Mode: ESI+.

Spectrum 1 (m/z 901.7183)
325.2126 32 C20H30NaO2+
575.5021 25 C37H67O4+
577.5168 90
597.4847 67
599.4991 85
619.4671 112 C39H64NaO4+
623.5011 46
645.4833 139 C41H66NaO4+
646.4869 33
901.7201 999 C57H98NaO6+ (precursor)
Annotation: Best ion formula, uncertain: C57H98NaO6+. tR 70.0 min.

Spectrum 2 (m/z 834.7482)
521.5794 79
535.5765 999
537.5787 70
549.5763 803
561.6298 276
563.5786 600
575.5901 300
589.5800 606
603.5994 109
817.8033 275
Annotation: Best ion formula, uncertain: C52H100NO6+. A better scan would help confirm this. tR 70.1 min.

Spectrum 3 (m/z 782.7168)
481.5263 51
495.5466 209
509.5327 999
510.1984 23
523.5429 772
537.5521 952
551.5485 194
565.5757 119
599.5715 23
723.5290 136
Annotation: Best ion formula, uncertain: C48H96NO6+. tR 70.1 min.

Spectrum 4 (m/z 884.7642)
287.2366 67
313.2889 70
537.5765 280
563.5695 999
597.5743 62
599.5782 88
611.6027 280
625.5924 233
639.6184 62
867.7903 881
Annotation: Composition C56H102NO6+; not identified further. Much of the strong signal is not assigned to this ion. tR 70.1 min.

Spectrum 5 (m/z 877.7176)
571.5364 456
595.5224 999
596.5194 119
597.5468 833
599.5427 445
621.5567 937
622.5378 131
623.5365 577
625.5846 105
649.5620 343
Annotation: Composition C55H98NaO6+; not identified further. A better scan would help confirm this. tR 70.1 min.

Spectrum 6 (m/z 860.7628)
547.5857 51
561.5946 999 C39H77O+
563.5721 189 C38H75O2+
575.5963 875
587.6260 127
589.5801 869
601.5805 124
603.5989 169
825.7842 47
843.7781 466
Annotation: Best ion formula, uncertain: C54H102NO6+. Confidence 0.77. tR 70.2 min.

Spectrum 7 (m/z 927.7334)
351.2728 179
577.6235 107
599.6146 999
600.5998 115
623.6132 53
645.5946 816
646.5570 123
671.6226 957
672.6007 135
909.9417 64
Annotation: Composition C59H100NaO6+; not identified further. A better scan would help confirm this. tR 70.2 min.

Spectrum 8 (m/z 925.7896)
577.6016 167 C38H77N2O+
578.5997 713
579.5923 999
580.5751 563
625.6025 169 C42H77N2O+
626.5688 170 C38H76NO5+
651.5800 124 C43H75N2O2+
652.5494 106 C39H74NO6+
908.0012 151
908.8518 738
Annotation: Best ion formula, uncertain: C58H105N2O6+. This ion alone may not settle the call. Confidence 0.76. tR 70.2 min.

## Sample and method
Sample origin: Homo sapiens
Acquired on: LTQ Orbitrap Velos
Preparation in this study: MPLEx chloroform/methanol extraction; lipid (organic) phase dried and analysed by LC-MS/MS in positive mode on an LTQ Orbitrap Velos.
Method: lipidomics, positive mode
Treatment: icMERS-CoV infection
Time: 24 hours
Material: Calu-3 2B4 cells
Title: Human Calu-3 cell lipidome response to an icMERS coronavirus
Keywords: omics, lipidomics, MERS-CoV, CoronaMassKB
